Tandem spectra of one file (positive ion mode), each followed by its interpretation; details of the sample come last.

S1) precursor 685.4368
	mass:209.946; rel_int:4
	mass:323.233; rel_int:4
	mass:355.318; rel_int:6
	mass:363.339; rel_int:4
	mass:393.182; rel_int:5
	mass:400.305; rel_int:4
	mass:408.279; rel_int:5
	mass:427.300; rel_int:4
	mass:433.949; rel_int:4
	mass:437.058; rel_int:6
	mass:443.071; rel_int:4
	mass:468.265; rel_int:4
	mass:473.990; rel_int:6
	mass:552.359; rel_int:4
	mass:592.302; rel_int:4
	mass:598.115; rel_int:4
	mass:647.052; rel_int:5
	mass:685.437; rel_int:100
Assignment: Composition C42H63NaO4P+; not identified further. Another ion of the same compound would help confirm this. Eluted at 619 s.

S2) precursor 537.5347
	mass:202.997; rel_int:3
	mass:255.249; rel_int:3
	mass:277.127; rel_int:5
	mass:280.255; rel_int:3
	mass:281.292; rel_int:12
	mass:282.280; rel_int:100; annotation:C18H36NO+
	mass:283.282; rel_int:19
	mass:289.094; rel_int:5
	mass:294.029; rel_int:4
	mass:299.315; rel_int:19
	mass:300.318; rel_int:5
	mass:317.055; rel_int:3
	mass:318.796; rel_int:7
	mass:336.805; rel_int:3
	mass:363.805; rel_int:4
	mass:408.787; rel_int:7
	mass:483.261; rel_int:3
	mass:537.539; rel_int:3; annotation:C34H69N2O2+ (precursor)
Assignment: Tentative composition C34H69N2O2+. Eluted at 626 s.
Possible structures for C34H68N2O2 [M+H]+ (probability): N-[2-(hexadecanoylamino)ethyl]hexadecanamide, CCCCCCCCCCCCCCCC(=O)NCCNC(=O)CCCCCCCCCCCCCCC, p=38% | 2-hexyl-N-[2-(2-hexyldecanoylamino)ethyl]decanamide, CCCCCCCCC(CCCCCC)C(=O)NCCNC(=O)C(CCCCCC)CCCCCCCC, p=8% | none of these, p=54%

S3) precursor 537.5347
	mass:115.965; rel_int:2
	mass:133.098; rel_int:2
	mass:169.003; rel_int:2
	mass:172.987; rel_int:2
	mass:195.179; rel_int:2
	mass:273.796; rel_int:2
	mass:281.294; rel_int:20; annotation:C18H37N2+
	mass:281.333; rel_int:3
	mass:282.279; rel_int:100; annotation:C18H36NO+
	mass:283.284; rel_int:35
	mass:284.285; rel_int:4
	mass:299.307; rel_int:14; annotation:C18H39N2O+
	mass:300.304; rel_int:5
	mass:318.798; rel_int:4
	mass:319.802; rel_int:2
	mass:363.791; rel_int:3
	mass:453.225; rel_int:2
	mass:499.411; rel_int:3
Assignment: Tentatively N-[2-(hexadecanoylamino)ethyl]hexadecanamide, CCCCCCCCCCCCCCCC(=O)NCCNC(=O)CCCCCCCCCCCCCCC or a related isomer (C34H68N2O2, [M+H]+). Eluted at 627 s.
Possible structures for C34H68N2O2 [M+H]+ (probability): N-[2-(hexadecanoylamino)ethyl]hexadecanamide, CCCCCCCCCCCCCCCC(=O)NCCNC(=O)CCCCCCCCCCCCCCC, p=65% | none of these, p=35%

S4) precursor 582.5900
	mass:95.082; rel_int:10
	mass:121.106; rel_int:13
	mass:208.021; rel_int:8
	mass:218.866; rel_int:8
	mass:243.056; rel_int:7
	mass:245.082; rel_int:10
	mass:254.244; rel_int:11
	mass:281.300; rel_int:32
	mass:282.279; rel_int:100; annotation:C18H36NO+
	mass:283.286; rel_int:33
	mass:299.310; rel_int:36
	mass:300.310; rel_int:7
	mass:419.039; rel_int:7
	mass:456.944; rel_int:9
	mass:537.532; rel_int:10; annotation:C34H69N2O2+ (loss of C2H7N)
	mass:538.360; rel_int:12
	mass:541.446; rel_int:9
	mass:580.216; rel_int:9
Assignment: Tentatively N-[2-(hexadecanoylamino)ethyl]octadecanamide, CCCCCCCCCCCCCCCCCC(=O)NCCNC(=O)CCCCCCCCCCCCCCC or a related isomer (C36H72N2O2, [M+NH4]+). A better scan would help confirm this. Eluted at 628 s.
Possible structures for C36H72N2O2 [M+NH4]+ (probability): N-[2-(hexadecanoylamino)ethyl]octadecanamide, CCCCCCCCCCCCCCCCCC(=O)NCCNC(=O)CCCCCCCCCCCCCCC, p=67% | none of these, p=33%

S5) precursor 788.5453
	mass:116.068; rel_int:37
	mass:122.105; rel_int:8
	mass:124.085; rel_int:7
	mass:124.117; rel_int:7
	mass:184.073; rel_int:22; annotation:C5H15NO4P+
	mass:189.156; rel_int:7
	mass:263.231; rel_int:17
	mass:378.301; rel_int:6; annotation:C23H40NO3+
	mass:573.454; rel_int:6
	mass:575.501; rel_int:100; annotation:C37H67O4+
	mass:576.521; rel_int:19
	mass:600.516; rel_int:8; annotation:C35H70NO6+
	mass:762.548; rel_int:7
	mass:784.479; rel_int:8
	mass:785.511; rel_int:6
	mass:786.021; rel_int:17
	mass:786.505; rel_int:8
	mass:786.591; rel_int:10
Assignment: Likely formula C42H78NO10P ([M+H]+, ion C42H79NO10P+). Class: Glycerophospholipids. Eluted at 634 s.
Possible structures for C42H78NO10P [M+H]+ (probability): CCCCCC=CCC=CCCCCCCCC(=O)OC(COC(=O)CCCCCCCCCCCCCCC)COP(=O)(O)OCCNC(C)C(=O)O, p=20% | none of these, p=80%

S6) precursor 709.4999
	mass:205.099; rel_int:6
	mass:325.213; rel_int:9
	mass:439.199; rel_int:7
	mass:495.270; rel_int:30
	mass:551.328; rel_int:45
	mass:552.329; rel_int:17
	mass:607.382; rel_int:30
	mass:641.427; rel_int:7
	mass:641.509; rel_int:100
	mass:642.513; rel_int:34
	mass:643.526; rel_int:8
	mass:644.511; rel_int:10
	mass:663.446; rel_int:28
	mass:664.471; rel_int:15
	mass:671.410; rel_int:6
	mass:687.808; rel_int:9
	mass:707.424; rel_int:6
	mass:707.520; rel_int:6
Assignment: Tentative composition C37H74O10P+. Another ion of the same compound would help confirm this. Much of the strong signal is not assigned to this ion. Eluted at 635 s.

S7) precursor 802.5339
	mass:99.081; rel_int:15; annotation:C6H11O+
	mass:139.077; rel_int:11
	mass:146.981; rel_int:100; annotation:C2H5NaO4P+
	mass:167.991; rel_int:13
	mass:223.088; rel_int:8
	mass:236.026; rel_int:9
	mass:262.054; rel_int:8
	mass:309.088; rel_int:8
	mass:370.193; rel_int:8
	mass:501.364; rel_int:12; annotation:C26H55NaO5P+
	mass:503.339; rel_int:8
	mass:597.493; rel_int:13
	mass:619.468; rel_int:44
	mass:620.485; rel_int:25
	mass:621.496; rel_int:15
	mass:743.448; rel_int:21
	mass:744.466; rel_int:17
	mass:800.890; rel_int:8
Assignment: Likely formula C44H78NO8P ([M+Na]+, ion C44H78NNaO8P+). Class: Glycerophospholipids. Eluted at 637 s.

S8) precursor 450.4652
	mass:100.092; rel_int:5
	mass:142.132; rel_int:4
	mass:242.245; rel_int:3
	mass:270.284; rel_int:4
	mass:368.387; rel_int:100; annotation:C24H50NO+ (loss of C6H10)
	mass:369.390; rel_int:44
	mass:370.390; rel_int:4
	mass:448.399; rel_int:3
	mass:450.466; rel_int:35; annotation:C30H60NO+ (precursor)
Assignment: Likely formula C30H59NO ([M+H]+, ion C30H60NO+). Class: Fatty Acyls. Eluted at 638 s.

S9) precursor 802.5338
	mass:141.168; rel_int:21
	mass:146.980; rel_int:61; annotation:C2H5NaO4P+
	mass:148.984; rel_int:21
	mass:261.209; rel_int:15
	mass:271.034; rel_int:15
	mass:313.202; rel_int:23; annotation:C17H29O5+
	mass:403.736; rel_int:16
	mass:481.227; rel_int:15
	mass:597.484; rel_int:27
	mass:599.507; rel_int:18
	mass:619.471; rel_int:73
	mass:620.465; rel_int:80
	mass:621.490; rel_int:15; annotation:C41H65O4+
	mass:646.258; rel_int:19
	mass:686.787; rel_int:15
	mass:743.470; rel_int:82
	mass:744.467; rel_int:43
	mass:802.533; rel_int:100; annotation:C44H78NNaO8P+ (precursor)
Assignment: Tentative composition C44H78NNaO8P+. Eluted at 638 s.

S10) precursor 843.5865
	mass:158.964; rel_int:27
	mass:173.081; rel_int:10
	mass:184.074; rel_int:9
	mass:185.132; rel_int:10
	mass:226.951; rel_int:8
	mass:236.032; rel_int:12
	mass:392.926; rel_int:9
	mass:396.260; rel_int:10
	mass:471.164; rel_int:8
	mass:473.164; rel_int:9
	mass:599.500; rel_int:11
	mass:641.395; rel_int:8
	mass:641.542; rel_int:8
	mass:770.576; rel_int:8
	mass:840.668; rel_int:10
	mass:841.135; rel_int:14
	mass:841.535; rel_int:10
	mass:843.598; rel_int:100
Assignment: Tentative composition C45H84N2O10P+. Eluted at 642 s.

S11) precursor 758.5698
	mass:120.966; rel_int:6
	mass:134.069; rel_int:6
	mass:164.009; rel_int:12; annotation:C4H7NO4P+
	mass:184.077; rel_int:100; annotation:C12H10NO+
	mass:185.077; rel_int:10
	mass:195.072; rel_int:6
	mass:223.048; rel_int:6
	mass:269.970; rel_int:6
	mass:362.291; rel_int:7; annotation:C19H40NO5+
	mass:456.322; rel_int:6; annotation:C25H47NO4P+
	mass:494.367; rel_int:7
	mass:538.351; rel_int:6; annotation:C26H53NO8P+
	mass:575.504; rel_int:8; annotation:C37H67O4+
	mass:604.455; rel_int:8
	mass:621.500; rel_int:17; annotation:C38H70O4P+
	mass:639.553; rel_int:6
	mass:650.476; rel_int:18; annotation:C34H69NO8P+
	mass:719.482; rel_int:9
Assignment: Likely the lipid PC 34:2 (C42H80NO8P, [M+H]+). Eluted at 647 s.

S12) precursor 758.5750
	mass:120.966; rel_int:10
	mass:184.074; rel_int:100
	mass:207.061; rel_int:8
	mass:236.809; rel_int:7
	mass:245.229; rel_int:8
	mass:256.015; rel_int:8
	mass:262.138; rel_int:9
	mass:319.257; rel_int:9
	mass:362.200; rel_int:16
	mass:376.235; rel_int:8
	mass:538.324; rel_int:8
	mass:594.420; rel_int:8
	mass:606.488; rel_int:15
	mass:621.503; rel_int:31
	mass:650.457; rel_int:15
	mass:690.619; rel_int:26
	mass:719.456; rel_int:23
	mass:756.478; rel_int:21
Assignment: Likely formula C42H80NO8P ([M+H]+, ion C42H81NO8P+). A better scan would help confirm this. Eluted at 649 s.

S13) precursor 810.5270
	mass:120.968; rel_int:9; annotation:C2H2O4P+
	mass:138.054; rel_int:18; annotation:C7H8NO2+
	mass:146.985; rel_int:10; annotation:C4H4O4P+
	mass:160.123; rel_int:7
	mass:218.017; rel_int:13
	mass:236.031; rel_int:100
	mass:236.064; rel_int:6; annotation:C6H16NNaO5P+
	mass:238.033; rel_int:9
	mass:241.098; rel_int:7
	mass:309.145; rel_int:10
	mass:358.245; rel_int:7; annotation:C17H38NNaO3P+
	mass:455.031; rel_int:5
	mass:575.493; rel_int:5
	mass:576.500; rel_int:14; annotation:C36H66NO4+
	mass:597.484; rel_int:21
	mass:599.504; rel_int:7
	mass:806.558; rel_int:5
	mass:808.566; rel_int:7
Assignment: Likely formula C42H78NO10P ([M+Na]+, ion C42H78NNaO10P+). Class: Glycerophospholipids. A better scan would help confirm this. Eluted at 659 s.

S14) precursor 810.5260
	mass:138.051; rel_int:16; annotation:C5H9NNaO2+
	mass:151.146; rel_int:8
	mass:211.092; rel_int:6; annotation:C9H16NaO4+
	mass:233.047; rel_int:7
	mass:236.031; rel_int:100
	mass:236.067; rel_int:6
	mass:263.238; rel_int:8; annotation:C18H31O+
	mass:476.238; rel_int:7
	mass:484.940; rel_int:8
	mass:504.300; rel_int:7
	mass:577.515; rel_int:9
	mass:597.461; rel_int:9
	mass:598.477; rel_int:8
	mass:695.417; rel_int:7
	mass:695.465; rel_int:17
	mass:745.555; rel_int:13
	mass:773.560; rel_int:7
	mass:810.527; rel_int:16; annotation:C42H78NNaO10P+ (precursor)
Assignment: Likely formula C42H78NO10P ([M+Na]+, ion C42H78NNaO10P+). Class: Glycerophospholipids. A better scan would help confirm this. Eluted at 661 s.

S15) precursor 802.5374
	mass:121.097; rel_int:17
	mass:146.982; rel_int:92
	mass:173.159; rel_int:16
	mass:178.171; rel_int:15
	mass:355.069; rel_int:13
	mass:469.167; rel_int:13
	mass:563.960; rel_int:14
	mass:589.508; rel_int:27
	mass:597.480; rel_int:26
	mass:598.483; rel_int:16
	mass:619.467; rel_int:100
	mass:620.470; rel_int:43
	mass:622.497; rel_int:18
	mass:734.001; rel_int:14
	mass:735.636; rel_int:16
	mass:743.459; rel_int:37; annotation:C43H68O8P+ (loss of C3H9N)
	mass:746.482; rel_int:13
	mass:802.534; rel_int:71; annotation:C46H77NO8P+ (precursor)
Assignment: Tentative composition C46H77NO8P+. Class: Glycerophospholipids. Eluted at 668 s.

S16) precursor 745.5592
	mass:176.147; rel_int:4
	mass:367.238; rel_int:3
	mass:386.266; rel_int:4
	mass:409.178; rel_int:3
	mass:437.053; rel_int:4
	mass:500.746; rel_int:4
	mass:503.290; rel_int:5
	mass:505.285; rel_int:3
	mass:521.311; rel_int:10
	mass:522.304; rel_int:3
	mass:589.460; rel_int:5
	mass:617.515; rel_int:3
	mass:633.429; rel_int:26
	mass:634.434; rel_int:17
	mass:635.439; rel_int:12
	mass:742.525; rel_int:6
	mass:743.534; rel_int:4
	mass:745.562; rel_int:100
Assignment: Tentative composition C45H77O8+. Eluted at 670 s.

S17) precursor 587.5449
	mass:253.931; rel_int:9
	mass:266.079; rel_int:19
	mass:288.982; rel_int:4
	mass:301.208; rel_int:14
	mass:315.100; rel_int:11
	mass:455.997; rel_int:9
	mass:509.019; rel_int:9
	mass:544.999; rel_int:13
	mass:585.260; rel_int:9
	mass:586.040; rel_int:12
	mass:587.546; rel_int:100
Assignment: Tentative composition C36H72N2NaO2+. Another ion of the same compound would help confirm this. Eluted at 684 s.

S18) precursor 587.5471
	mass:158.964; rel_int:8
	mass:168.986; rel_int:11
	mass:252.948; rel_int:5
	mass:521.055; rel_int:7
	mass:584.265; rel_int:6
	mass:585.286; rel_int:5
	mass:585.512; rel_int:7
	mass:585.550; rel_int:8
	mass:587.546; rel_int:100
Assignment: Tentative composition C36H72N2NaO2+. Another ion of the same compound would help confirm this. Eluted at 686 s.

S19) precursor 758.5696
	mass:125.000; rel_int:9; annotation:C2H6O4P+
	mass:164.027; rel_int:7
	mass:169.084; rel_int:9
	mass:184.038; rel_int:7
	mass:184.076; rel_int:100; annotation:C12H10NO+
	mass:185.079; rel_int:11
	mass:391.274; rel_int:6
	mass:453.289; rel_int:7
	mass:621.488; rel_int:15
	mass:630.384; rel_int:7
	mass:639.501; rel_int:7; annotation:C41H67O5+
	mass:652.377; rel_int:7
	mass:755.437; rel_int:8
	mass:755.663; rel_int:5
	mass:756.499; rel_int:10
	mass:756.605; rel_int:8
	mass:757.002; rel_int:11
	mass:758.568; rel_int:16; annotation:C42H81NO8P+ (precursor)
Assignment: Likely formula C42H80NO8P ([M+H]+, ion C42H81NO8P+). Class: Glycerophospholipids. Eluted at 686 s.

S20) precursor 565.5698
	mass:269.029; rel_int:7
	mass:281.297; rel_int:19
	mass:282.277; rel_int:100; annotation:C18H36NO+
	mass:282.324; rel_int:10
	mass:283.279; rel_int:29
	mass:298.824; rel_int:5
	mass:299.302; rel_int:15
	mass:309.323; rel_int:24
	mass:310.312; rel_int:89; annotation:C20H40NO+
	mass:311.311; rel_int:39
	mass:327.335; rel_int:12; annotation:C20H43N2O+
	mass:328.336; rel_int:10
	mass:329.352; rel_int:7; annotation:C20H45N2O+
	mass:429.330; rel_int:6
	mass:477.215; rel_int:6
	mass:563.142; rel_int:10
	mass:563.362; rel_int:13
	mass:563.505; rel_int:6
Assignment: Likely N-[2-(hexadecanoylamino)ethyl]octadecanamide, CCCCCCCCCCCCCCCCCC(=O)NCCNC(=O)CCCCCCCCCCCCCCC or a close isomer (C36H72N2O2, [M+H]+). A better scan would help confirm this. Eluted at 688 s.
Possible structures for C36H72N2O2 [M+H]+ (probability): N-[2-(hexadecanoylamino)ethyl]octadecanamide, CCCCCCCCCCCCCCCCCC(=O)NCCNC(=O)CCCCCCCCCCCCCCC, p=74% | none of these, p=26%

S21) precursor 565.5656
	mass:115.967; rel_int:6
	mass:242.974; rel_int:3
	mass:281.300; rel_int:12
	mass:282.279; rel_int:100; annotation:C18H36NO+
	mass:283.282; rel_int:22
	mass:299.309; rel_int:11
	mass:308.934; rel_int:3
	mass:309.329; rel_int:4
	mass:310.312; rel_int:67
	mass:311.318; rel_int:27
	mass:327.343; rel_int:12
	mass:349.976; rel_int:4
	mass:355.113; rel_int:4
	mass:454.557; rel_int:4
	mass:481.919; rel_int:4
	mass:545.854; rel_int:4
	mass:563.380; rel_int:6
	mass:563.525; rel_int:4
Assignment: Likely N-[2-(hexadecanoylamino)ethyl]octadecanamide, CCCCCCCCCCCCCCCCCC(=O)NCCNC(=O)CCCCCCCCCCCCCCC or a close isomer (C36H72N2O2, [M+H]+). A better scan would help confirm this. Eluted at 688 s.
Possible structures for C36H72N2O2 [M+H]+ (probability): N-[2-(hexadecanoylamino)ethyl]octadecanamide, CCCCCCCCCCCCCCCCCC(=O)NCCNC(=O)CCCCCCCCCCCCCCC, p=74% | none of these, p=26%

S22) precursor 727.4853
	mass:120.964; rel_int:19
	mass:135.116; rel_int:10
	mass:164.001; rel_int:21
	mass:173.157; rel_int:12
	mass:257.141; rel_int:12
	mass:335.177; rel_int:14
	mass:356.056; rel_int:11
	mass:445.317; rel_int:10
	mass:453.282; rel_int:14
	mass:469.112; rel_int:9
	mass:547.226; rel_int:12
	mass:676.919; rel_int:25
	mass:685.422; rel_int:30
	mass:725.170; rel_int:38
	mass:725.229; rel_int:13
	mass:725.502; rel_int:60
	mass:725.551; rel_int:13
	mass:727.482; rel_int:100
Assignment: Tentative composition C38H73NaO9P+. Another ion of the same compound would help confirm this. Eluted at 702 s.

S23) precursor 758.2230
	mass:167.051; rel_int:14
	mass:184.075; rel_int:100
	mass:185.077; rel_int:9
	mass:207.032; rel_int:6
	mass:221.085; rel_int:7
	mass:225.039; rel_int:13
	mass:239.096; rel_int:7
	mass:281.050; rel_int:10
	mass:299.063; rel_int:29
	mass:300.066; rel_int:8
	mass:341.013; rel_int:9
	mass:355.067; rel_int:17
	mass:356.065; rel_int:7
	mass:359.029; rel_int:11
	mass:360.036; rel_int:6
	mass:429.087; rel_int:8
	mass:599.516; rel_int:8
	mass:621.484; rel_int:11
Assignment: Likely siloxane background ion. A better scan would help confirm this. Eluted at 707 s.

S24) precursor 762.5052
	mass:115.965; rel_int:17
	mass:120.967; rel_int:16
	mass:164.008; rel_int:100; annotation:C2H8NNaO4P+
	mass:184.075; rel_int:95; annotation:C12H10NO+
	mass:204.189; rel_int:14
	mass:263.251; rel_int:13
	mass:415.044; rel_int:12
	mass:430.088; rel_int:19
	mass:597.490; rel_int:13; annotation:C39H65O4+
	mass:599.502; rel_int:45
	mass:621.478; rel_int:69
	mass:622.496; rel_int:33
	mass:706.502; rel_int:16
	mass:719.459; rel_int:17; annotation:C39H69NaO8P+ (loss of C2H5N)
	mass:720.473; rel_int:31
	mass:725.648; rel_int:14
	mass:759.437; rel_int:14
	mass:759.560; rel_int:17
Assignment: Tentative composition C41H74NNaO8P+. Class: Glycerophospholipids. Eluted at 710 s.

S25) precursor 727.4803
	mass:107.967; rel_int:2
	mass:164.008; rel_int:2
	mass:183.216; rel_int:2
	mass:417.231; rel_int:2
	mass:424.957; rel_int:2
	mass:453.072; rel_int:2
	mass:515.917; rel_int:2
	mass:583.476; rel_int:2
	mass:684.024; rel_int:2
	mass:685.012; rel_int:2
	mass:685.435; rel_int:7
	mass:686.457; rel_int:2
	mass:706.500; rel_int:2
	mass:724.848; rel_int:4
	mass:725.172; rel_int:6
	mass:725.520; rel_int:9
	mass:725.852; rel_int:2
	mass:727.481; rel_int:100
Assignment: Precursor loses C3H6 to 685.435. Formula: undetermined. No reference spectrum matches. Eluted at 713 s.

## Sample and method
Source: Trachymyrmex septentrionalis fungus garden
Instrument: maXis
Method: C18 UHPLC, maXis Q-TOF ESI
Material: fungus garden
Extract: DCM:MeOH 2:1
Project: 20180213 NSF FGA metadata MassIVE
